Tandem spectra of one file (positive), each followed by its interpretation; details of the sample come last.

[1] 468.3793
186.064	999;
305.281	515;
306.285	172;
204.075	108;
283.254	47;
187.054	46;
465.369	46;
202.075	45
Ion formula probably C29H51NNaO2+. Another ion of the same compound would help confirm this. RT = 11.2 min

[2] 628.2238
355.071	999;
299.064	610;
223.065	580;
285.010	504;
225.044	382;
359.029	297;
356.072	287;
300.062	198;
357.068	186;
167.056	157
Reads as siloxane background ion. RT = 11.4 min

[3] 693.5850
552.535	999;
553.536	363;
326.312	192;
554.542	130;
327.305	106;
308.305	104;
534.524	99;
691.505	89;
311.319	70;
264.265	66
Reads as inorganic or metal-containing ion. This scan alone may not settle the call. RT = 12.2 min

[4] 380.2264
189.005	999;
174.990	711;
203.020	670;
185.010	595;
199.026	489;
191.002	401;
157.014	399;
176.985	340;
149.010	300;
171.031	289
Reads as metal adduct ion. RT = 10.3 min

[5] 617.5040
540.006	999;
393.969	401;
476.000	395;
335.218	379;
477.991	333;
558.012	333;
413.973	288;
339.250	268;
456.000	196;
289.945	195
Ion formula probably C39H67O5+. The selected precursor is its M+2 isotope peak. RT = 12.2 min

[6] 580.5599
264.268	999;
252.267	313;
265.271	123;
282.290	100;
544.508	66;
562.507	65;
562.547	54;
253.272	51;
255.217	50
Probably Cer 37:1;O2, C37H73NO3, as [M+H]+. RT = 13.2 min.
Annotated peaks: 252.267 C17H34N+ | 264.268 C18H34N+

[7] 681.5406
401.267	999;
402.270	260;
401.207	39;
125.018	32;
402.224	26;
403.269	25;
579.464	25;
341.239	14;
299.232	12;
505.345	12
Ion formula probably C44H73O5+. This scan alone may not settle the call. RT = 14.8 min.
Annotated peaks: 401.267 C25H37O4+

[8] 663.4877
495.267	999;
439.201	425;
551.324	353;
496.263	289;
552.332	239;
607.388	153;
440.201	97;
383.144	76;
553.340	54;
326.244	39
Ion formula probably C36H68N2NaO7+. Another ion of the same compound would help confirm this. Some main peaks are unassigned, so the spectrum may be mixed. RT = 15.7 min

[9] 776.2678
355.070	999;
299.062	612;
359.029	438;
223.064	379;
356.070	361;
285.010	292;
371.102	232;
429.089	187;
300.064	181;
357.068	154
Reads as siloxane background ion. RT = 13.5 min

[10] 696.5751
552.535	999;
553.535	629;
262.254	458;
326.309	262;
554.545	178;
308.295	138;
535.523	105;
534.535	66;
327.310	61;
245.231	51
Ion formula probably C41H78NO7+. This scan alone may not settle the call. RT = 12.4 min.
Annotated peaks: 262.254 C18H32N+ | 308.295 C20H38NO+ | 326.309 C20H40NO2+ | 535.523 C39H67+ | 552.535 C35H70NO3+ | 553.535 C39H69O+ | 554.545 C35H72NO3+

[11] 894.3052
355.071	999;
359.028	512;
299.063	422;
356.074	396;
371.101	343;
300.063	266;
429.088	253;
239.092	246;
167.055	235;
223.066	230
Reads as siloxane background ion. RT = 14.3 min

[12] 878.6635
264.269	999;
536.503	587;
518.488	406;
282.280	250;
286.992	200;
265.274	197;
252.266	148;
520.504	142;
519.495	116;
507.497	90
Probably Hex2Cer 35:0;O2, C47H91NO13, as [M+H]+. RT = 12.3 min.
Annotated peaks: 252.266 C17H34N+ | 264.269 C18H34N+ | 282.280 C18H36NO+ | 518.488 C34H64NO2+ | 520.504 C34H66NO2+ | 536.503 C34H66NO3+

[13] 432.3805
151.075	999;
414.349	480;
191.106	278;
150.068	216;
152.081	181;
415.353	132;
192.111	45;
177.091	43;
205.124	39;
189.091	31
Ion formula probably C28H50NO2+. This scan alone may not settle the call. RT = 10.6 min.
Annotated peaks: 151.075 C9H11O2+ | 177.091 C11H13O2+ | 191.106 C12H15O2+

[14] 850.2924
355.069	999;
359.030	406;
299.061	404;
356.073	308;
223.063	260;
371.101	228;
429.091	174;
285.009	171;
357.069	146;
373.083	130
Reads as siloxane background ion. RT = 14.3 min

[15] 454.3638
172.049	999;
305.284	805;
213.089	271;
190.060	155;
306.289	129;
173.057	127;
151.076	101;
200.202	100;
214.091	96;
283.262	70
Ion formula probably C28H49NNaO2+. Another ion of the same compound would help confirm this. RT = 10.6 min.
Annotated peaks: 151.076 C9H11O2+ | 173.057 C9H10NaO2+ | 200.202 C12H26NO+ | 283.262 C18H35O2+

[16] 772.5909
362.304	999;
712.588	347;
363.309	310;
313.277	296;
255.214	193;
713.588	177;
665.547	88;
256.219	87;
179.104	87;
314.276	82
Ion formula probably C43H83NO8P+. This scan alone may not settle the call. RT = 11.9 min.
Candidates for C43H82NO8P [M+H]+, with the chance of each: CCCCCC=CCC=CCCCCCCCCCCCC(=O)NCCOP(=O)(O)OCC(O)COC(=O)CCCCCCCCCCCCCCC 0.15 | CCCCCC=CCC=CCCCCCCCCCC(=O)NCCOP(=O)(O)OCC(O)COC(=O)CCCCCCCCCCCCCCCCC 0.05 | CCCCCC=CCC=CCCCCCCCC(=O)NCCOP(=O)(O)OCC(O)COC(=O)CCCCCCCCCCCCCCCCCCC 0.03 | something else 0.77
Annotated peaks: 179.104 C11H15O2+ | 255.214 C19H27+ | 362.304 C23H40NO2+ | 665.547 C37H78O7P+

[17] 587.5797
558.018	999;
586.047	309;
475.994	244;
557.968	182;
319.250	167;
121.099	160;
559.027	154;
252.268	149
Ion formula C37H76N2NaO+; adduct and structure open. Another ion of the same compound would help confirm this. RT = 14.1 min

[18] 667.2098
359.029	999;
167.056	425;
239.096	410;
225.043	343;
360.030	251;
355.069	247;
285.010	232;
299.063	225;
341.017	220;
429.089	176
Reads as siloxane background ion. RT = 12.6 min

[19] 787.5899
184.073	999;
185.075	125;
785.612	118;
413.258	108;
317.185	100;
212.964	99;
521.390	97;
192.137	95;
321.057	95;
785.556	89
Ion formula probably C43H84N2O8P+. RT = 11.6 min.
Annotated peaks: 184.073 C5H15NO4P+ | 192.137 C12H18NO+

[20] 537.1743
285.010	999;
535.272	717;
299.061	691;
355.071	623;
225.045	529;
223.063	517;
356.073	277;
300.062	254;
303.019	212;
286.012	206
Reads as siloxane background ion. RT = 10.1 min

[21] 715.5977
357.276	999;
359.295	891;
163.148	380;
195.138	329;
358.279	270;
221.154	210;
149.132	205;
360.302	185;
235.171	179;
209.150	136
Ion formula probably C44H79N2O5+. RT = 13.3 min.
Annotated peaks: 149.132 C11H17+ | 163.148 C12H19+ | 195.138 C12H19O2+ | 209.150 C8H21N2O4+ | 221.154 C14H21O2+ | 235.171 C15H23O2+ | 359.295 C24H39O2+

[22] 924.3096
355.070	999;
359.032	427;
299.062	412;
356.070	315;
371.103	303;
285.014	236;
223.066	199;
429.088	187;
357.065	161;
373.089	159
Reads as siloxane background ion. RT = 15.1 min

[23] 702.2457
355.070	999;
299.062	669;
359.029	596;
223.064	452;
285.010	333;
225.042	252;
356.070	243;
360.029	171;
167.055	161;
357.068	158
Reads as siloxane background ion. RT = 12.6 min

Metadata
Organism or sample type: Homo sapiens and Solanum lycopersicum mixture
Instrument: maXis
Study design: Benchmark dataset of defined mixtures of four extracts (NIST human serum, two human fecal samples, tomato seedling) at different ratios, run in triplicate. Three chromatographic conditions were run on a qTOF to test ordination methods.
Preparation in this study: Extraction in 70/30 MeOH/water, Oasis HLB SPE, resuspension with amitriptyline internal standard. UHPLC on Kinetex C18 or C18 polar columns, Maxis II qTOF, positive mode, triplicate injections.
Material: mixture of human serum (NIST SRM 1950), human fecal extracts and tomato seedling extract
Extract: 70/30 methanol/water, SPE Oasis HLB
Serum percent: 0
Dataset: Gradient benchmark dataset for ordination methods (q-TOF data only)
